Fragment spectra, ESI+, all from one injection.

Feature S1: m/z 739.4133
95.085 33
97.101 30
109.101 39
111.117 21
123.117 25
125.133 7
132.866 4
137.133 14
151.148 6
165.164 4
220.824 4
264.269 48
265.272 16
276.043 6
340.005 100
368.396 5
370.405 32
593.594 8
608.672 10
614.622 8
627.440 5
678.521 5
Low-mass fragments fit 151.148 C11H19+, 137.133 C10H17+, 125.133 C9H17+, 123.117 C9H15+, 111.117 C8H15+, 109.101 C8H13+, 97.101 C7H13+, 95.085 C7H11+. RT 63.9 min.

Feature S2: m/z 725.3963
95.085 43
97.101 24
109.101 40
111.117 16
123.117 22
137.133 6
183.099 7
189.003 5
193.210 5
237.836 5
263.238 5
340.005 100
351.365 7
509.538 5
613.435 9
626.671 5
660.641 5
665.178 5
Low-mass fragments fit 137.133 C10H17+, 123.117 C9H15+, 111.117 C8H15+, 109.101 C8H13+, 97.101 C7H13+, 95.085 C7H11+. RT 64.0 min.

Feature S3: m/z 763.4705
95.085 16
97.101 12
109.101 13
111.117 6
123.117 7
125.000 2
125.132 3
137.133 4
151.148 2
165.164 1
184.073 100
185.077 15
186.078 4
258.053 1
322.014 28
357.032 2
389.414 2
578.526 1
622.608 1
Low-mass fragments fit 123.117 C9H15+, 111.117 C8H15+, 109.101 C8H13+, 97.101 C7H13+, 95.085 C7H11+. RT 64.0 min.

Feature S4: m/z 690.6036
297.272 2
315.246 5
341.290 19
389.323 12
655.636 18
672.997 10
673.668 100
Composition C43H80NO5+; not identified further. This scan alone may not settle the call. Some main peaks are unassigned, so the spectrum may be mixed. RT 64.1 min.

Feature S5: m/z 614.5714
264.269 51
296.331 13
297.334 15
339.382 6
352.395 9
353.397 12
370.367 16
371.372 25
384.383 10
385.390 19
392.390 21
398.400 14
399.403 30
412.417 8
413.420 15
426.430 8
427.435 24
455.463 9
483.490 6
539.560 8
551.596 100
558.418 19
Tentative composition C37H76NO5+. This scan alone may not settle the call. RT 64.1 min.

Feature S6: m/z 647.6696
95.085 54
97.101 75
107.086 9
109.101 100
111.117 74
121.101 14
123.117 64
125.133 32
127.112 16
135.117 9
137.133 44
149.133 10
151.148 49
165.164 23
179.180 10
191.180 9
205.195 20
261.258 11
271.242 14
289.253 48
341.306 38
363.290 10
Formula candidates: C44H87O2+, score 0.80. The first would be C44H86O2 as [M+H]+. Under C44H87O2+: assigned ions: 261.258 C19H33+, 205.195 C15H25+, 191.180 C14H23+, 179.180 C13H23+, 165.164 C12H21+, 151.148 C11H19+, 149.133 C11H17+, 137.133 C10H17+, 135.117 C10H15+, 127.112 C8H15O+, 125.133 C9H17+, 123.117 C9H15+, 121.101 C9H13+, 111.117 C8H15+, 109.101 C8H13+, 107.086 C8H11+, 97.101 C7H13+, 95.085 C7H11+. RT 64.2 min.

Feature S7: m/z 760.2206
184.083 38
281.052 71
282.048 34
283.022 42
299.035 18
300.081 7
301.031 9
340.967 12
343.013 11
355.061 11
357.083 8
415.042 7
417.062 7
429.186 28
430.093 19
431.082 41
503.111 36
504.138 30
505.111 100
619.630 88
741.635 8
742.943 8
Likely siloxane background ion. This scan alone may not settle the call. RT 64.2 min.

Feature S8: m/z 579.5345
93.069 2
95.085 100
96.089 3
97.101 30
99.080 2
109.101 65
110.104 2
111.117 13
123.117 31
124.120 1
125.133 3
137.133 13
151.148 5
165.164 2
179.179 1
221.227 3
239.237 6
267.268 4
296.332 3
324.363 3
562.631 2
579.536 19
Tentative composition C37H71O4+. RT 64.2 min.
Peak assignments: 95.085 C7H11+; 97.101 C7H13+; 109.101 C8H13+; 111.117 C8H15+; 123.117 C9H15+; 137.133 C10H17+; 151.148 C11H19+; 239.237 C16H31O+; 579.536 precursor

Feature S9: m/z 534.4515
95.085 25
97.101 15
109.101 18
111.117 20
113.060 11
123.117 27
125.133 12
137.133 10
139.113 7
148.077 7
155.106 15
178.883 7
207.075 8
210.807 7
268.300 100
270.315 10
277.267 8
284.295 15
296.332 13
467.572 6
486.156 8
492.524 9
Tentative composition C33H60NO4+. RT 64.3 min.
Peak assignments: 95.085 C7H11+; 97.101 C7H13+; 109.101 C8H13+; 111.117 C8H15+; 113.060 C6H9O2+; 123.117 C9H15+; 125.133 C9H17+; 137.133 C10H17+; 139.113 C9H15O+; 155.106 C9H15O2+; 268.300 C18H38N+; 270.315 C18H40N+; 284.295 C18H38NO+; 296.332 C20H42N+

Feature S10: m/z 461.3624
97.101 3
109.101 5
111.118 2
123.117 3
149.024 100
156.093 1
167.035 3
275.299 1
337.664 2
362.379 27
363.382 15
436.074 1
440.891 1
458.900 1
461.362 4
Formula candidates: C29H49O4+, score 0.73. Under C29H49O4+: peaks explained: 149.024 C8H5O3+, 109.101 C8H13+. RT 64.4 min.

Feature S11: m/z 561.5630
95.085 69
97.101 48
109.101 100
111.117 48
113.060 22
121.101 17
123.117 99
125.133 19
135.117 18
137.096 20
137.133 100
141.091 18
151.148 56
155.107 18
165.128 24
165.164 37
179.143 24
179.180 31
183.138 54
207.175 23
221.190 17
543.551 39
Likely formula C38H72O2 ([M+H]+, ion C38H73O2+). RT 64.4 min.
Peak assignments: 95.085 C7H11+; 97.101 C7H13+; 109.101 C8H13+; 111.117 C8H15+; 113.060 C6H9O2+; 121.101 C9H13+; 123.117 C9H15+; 125.133 C9H17+; 135.117 C10H15+; 137.096 C9H13O+; 137.133 C10H17+; 141.091 C8H13O2+; 151.148 C11H19+; 155.107 C9H15O2+; 165.128 C11H17O+; 165.164 C12H21+; 179.143 C12H19O+; 179.180 C13H23+; 183.138 C11H19O2+; 207.175 C14H23O+; 221.190 C15H25O+; 543.551 C38H71O+

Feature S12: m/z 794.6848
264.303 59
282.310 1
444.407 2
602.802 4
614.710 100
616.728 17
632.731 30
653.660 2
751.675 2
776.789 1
Composition C48H92NO7+; not identified further. This scan alone may not settle the call. Some main peaks are unassigned, so the spectrum may be mixed. RT 64.5 min.

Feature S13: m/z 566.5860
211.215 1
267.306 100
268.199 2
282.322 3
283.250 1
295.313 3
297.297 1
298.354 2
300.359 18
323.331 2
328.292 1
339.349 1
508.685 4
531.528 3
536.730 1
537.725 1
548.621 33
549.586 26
Tentative composition C37H76NO2+. RT 64.5 min.
Peak assignments: 267.306 C19H39+

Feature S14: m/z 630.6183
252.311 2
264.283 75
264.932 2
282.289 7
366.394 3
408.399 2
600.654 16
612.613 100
Composition C42H80NO2+; not identified further. This scan alone may not settle the call. RT 64.6 min.

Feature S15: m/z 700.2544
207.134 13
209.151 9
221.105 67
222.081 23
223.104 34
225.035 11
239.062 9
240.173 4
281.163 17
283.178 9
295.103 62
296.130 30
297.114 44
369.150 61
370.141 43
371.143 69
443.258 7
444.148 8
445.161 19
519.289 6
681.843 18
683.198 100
Likely siloxane background ion. This scan alone may not settle the call. RT 64.6 min.

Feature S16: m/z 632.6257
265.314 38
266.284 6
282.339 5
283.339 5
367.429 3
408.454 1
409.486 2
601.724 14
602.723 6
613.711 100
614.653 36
Tentative composition C42H80NO2+. The selected precursor is its M+2 isotope peak. RT 64.7 min.

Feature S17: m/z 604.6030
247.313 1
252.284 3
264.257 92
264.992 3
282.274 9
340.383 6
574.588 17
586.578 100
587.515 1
Composition C40H78NO2+; not identified further. This scan alone may not settle the call. Some main peaks are unassigned, so the spectrum may be mixed. RT 64.7 min.

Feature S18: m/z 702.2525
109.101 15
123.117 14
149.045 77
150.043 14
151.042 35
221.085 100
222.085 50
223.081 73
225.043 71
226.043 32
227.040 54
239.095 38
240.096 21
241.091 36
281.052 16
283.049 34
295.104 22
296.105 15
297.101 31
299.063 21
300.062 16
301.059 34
Low-mass fragments fit 123.117 C9H15+, 109.101 C8H13+. RT 64.8 min.

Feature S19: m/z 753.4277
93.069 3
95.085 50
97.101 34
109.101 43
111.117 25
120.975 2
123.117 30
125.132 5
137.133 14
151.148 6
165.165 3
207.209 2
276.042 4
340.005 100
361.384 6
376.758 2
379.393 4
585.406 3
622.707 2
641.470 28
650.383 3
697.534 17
Low-mass fragments fit 151.148 C11H19+, 137.133 C10H17+, 123.117 C9H15+, 111.117 C8H15+, 109.101 C8H13+, 97.101 C7H13+, 95.085 C7H11+. RT 64.8 min.

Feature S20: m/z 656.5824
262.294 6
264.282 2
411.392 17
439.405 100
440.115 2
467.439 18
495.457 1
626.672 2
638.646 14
Composition C39H78NO6+; not identified further. This scan alone may not settle the call. RT 65.2 min.

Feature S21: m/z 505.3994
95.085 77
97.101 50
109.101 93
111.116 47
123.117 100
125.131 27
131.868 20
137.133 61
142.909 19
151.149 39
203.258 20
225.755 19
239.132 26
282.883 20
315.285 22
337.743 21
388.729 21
Low-mass fragments fit 137.133 C10H17+, 123.117 C9H15+, 111.116 C8H15+, 109.101 C8H13+, 97.101 C7H13+, 95.085 C7H11+. Formula candidates: C30H53N2O4+, score 0.30. RT 65.3 min.

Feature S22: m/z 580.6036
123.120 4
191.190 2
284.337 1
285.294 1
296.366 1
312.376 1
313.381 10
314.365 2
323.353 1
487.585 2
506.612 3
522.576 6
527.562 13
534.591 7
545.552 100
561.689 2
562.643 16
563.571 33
Tentative composition C38H78NO2+. This scan alone may not settle the call. RT 65.3 min.

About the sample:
Sample origin: Homo sapiens
Mass spectrometer: LTQ Orbitrap Velos
Study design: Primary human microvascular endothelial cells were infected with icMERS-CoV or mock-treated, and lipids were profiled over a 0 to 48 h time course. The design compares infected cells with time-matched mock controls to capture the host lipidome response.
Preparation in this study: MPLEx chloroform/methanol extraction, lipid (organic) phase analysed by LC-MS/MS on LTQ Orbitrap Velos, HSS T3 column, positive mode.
Treatment: mock infection
Extract: MPLEx chloroform phase (lipids)
Method: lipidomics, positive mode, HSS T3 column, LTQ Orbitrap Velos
Time: 0 h
Material: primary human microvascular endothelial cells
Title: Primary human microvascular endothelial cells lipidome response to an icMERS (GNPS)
